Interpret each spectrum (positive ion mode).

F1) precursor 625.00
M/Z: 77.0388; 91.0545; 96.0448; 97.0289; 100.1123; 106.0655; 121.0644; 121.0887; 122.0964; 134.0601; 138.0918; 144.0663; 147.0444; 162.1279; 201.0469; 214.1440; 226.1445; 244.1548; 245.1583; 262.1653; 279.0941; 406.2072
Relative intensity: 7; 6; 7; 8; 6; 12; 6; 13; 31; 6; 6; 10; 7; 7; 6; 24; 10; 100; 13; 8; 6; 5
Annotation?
Reads as inorganic or metal-containing ion. This scan alone may not settle the call. Estimated probability 0.78. Observed at 30 s.

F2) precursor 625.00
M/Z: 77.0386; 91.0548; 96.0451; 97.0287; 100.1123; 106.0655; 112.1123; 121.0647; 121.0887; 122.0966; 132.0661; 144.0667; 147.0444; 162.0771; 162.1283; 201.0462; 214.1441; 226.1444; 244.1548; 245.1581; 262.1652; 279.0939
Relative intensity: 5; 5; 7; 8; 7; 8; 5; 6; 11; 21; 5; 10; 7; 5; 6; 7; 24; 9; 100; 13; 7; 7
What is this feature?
Reads as inorganic or metal-containing ion. This scan alone may not settle the call. Estimated probability 0.78. Observed at 30 s.

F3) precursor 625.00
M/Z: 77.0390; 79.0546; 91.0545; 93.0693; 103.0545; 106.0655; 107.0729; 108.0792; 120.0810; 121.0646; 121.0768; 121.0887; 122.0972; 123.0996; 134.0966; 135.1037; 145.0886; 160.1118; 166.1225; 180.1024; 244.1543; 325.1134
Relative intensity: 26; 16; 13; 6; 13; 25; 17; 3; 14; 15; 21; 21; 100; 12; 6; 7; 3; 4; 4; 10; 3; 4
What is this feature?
Reads as inorganic or metal-containing ion. This scan alone may not settle the call. Estimated probability 0.78. Observed at 28 s.

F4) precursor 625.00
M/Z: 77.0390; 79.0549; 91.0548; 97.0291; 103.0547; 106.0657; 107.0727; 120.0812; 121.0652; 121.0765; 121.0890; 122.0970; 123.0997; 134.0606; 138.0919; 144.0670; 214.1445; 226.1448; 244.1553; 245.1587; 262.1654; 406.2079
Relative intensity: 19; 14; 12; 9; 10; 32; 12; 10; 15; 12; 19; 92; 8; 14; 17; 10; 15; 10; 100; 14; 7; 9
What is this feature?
Reads as inorganic or metal-containing ion. This scan alone may not settle the call. Estimated probability 0.78. Observed at 29 s.

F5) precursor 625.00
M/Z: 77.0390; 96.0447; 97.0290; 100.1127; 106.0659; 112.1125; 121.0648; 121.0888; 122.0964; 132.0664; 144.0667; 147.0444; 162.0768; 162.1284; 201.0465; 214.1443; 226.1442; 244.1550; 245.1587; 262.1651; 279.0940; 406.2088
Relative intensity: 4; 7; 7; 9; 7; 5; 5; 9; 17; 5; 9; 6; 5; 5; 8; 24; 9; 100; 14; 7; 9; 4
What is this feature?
Reads as inorganic or metal-containing ion. This scan alone may not settle the call. Estimated probability 0.78. Observed at 30 s.

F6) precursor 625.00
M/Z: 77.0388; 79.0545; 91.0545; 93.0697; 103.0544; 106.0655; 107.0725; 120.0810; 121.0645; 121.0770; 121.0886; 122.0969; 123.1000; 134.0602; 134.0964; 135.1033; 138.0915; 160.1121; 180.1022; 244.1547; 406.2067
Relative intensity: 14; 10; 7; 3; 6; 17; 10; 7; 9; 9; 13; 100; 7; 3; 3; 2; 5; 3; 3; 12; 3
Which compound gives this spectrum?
Reads as inorganic or metal-containing ion. This scan alone may not settle the call. Estimated probability 0.78. Observed at 29 s.

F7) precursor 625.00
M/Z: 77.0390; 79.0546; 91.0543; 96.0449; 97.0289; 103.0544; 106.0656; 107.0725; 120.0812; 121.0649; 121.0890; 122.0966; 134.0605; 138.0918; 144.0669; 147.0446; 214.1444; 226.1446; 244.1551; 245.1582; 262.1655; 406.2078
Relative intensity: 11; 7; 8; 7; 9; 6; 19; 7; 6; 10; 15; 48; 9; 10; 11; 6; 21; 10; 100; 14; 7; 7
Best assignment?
Reads as inorganic or metal-containing ion. This scan alone may not settle the call. Estimated probability 0.78. Observed at 30 s.

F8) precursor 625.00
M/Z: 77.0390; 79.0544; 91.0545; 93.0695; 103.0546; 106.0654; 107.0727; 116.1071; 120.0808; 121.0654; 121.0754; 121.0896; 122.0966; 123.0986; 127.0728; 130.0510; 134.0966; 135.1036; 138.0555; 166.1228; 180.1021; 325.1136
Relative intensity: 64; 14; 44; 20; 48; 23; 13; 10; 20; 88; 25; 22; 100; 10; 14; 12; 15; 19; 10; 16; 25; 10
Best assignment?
Reads as inorganic or metal-containing ion. This scan alone may not settle the call. Estimated probability 0.78. Observed at 28 s.

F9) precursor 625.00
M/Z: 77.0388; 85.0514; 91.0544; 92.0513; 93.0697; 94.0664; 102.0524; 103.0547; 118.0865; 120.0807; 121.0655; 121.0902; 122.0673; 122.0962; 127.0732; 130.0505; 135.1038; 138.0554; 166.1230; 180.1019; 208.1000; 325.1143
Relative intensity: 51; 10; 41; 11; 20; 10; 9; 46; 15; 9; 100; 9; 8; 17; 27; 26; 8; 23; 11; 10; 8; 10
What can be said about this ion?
Reads as inorganic or metal-containing ion. This scan alone may not settle the call. Estimated probability 0.78. Observed at 28 s.

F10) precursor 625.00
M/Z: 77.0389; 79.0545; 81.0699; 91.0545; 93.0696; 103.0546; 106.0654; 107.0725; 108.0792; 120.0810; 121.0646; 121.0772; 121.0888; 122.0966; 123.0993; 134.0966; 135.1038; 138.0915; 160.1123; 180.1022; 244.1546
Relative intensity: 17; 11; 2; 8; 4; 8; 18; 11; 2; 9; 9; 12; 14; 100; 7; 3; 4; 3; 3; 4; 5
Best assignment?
Reads as inorganic or metal-containing ion. This scan alone may not settle the call. Estimated probability 0.78. Observed at 29 s.

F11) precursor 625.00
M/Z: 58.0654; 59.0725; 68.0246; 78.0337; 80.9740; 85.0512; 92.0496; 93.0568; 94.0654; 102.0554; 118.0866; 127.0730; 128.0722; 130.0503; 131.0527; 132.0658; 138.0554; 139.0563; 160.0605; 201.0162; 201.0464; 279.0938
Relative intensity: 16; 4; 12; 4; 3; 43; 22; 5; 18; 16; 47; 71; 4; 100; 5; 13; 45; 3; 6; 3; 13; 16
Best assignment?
Reads as inorganic or metal-containing ion. This scan alone may not settle the call. Estimated probability 0.78. Observed at 27 s.

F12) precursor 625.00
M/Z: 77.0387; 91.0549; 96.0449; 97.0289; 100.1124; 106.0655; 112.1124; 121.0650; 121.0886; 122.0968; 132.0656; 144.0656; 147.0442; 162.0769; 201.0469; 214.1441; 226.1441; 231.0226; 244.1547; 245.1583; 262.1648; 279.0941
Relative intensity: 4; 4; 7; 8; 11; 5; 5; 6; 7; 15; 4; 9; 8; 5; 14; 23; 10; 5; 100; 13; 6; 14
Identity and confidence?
Reads as inorganic or metal-containing ion. This scan alone may not settle the call. Estimated probability 0.78. Observed at 31 s.

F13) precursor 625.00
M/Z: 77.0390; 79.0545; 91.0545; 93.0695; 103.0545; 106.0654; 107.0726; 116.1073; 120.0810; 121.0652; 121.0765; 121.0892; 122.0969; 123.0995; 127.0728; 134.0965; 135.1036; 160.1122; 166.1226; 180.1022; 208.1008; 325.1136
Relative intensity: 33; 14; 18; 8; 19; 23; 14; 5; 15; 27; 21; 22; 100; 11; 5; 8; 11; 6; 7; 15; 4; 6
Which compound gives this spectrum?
Reads as inorganic or metal-containing ion. This scan alone may not settle the call. Estimated probability 0.78. Observed at 28 s.

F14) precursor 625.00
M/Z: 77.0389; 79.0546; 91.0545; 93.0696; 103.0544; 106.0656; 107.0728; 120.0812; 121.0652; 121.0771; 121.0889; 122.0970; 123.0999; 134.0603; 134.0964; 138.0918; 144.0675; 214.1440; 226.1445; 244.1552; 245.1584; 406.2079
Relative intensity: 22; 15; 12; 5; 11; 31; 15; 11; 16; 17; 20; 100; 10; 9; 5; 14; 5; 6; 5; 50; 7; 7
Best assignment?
Reads as inorganic or metal-containing ion. This scan alone may not settle the call. Estimated probability 0.78. Observed at 29 s.

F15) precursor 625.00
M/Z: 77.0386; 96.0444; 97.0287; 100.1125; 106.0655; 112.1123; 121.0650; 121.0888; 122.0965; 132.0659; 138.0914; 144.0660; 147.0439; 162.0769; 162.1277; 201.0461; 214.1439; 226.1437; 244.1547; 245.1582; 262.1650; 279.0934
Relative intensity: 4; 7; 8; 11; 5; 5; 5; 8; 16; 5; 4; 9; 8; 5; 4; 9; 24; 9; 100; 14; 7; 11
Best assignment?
Reads as inorganic or metal-containing ion. This scan alone may not settle the call. Estimated probability 0.78. Observed at 31 s.

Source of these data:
Source given for the study: cover crops
Study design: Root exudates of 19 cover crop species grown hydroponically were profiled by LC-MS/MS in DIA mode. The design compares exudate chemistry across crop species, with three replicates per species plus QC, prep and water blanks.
Material: root exudate
Method: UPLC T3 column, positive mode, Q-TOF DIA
Setting: hydroponic
Title: CoverCrop RootExudates LCMS/MS DIA
Repository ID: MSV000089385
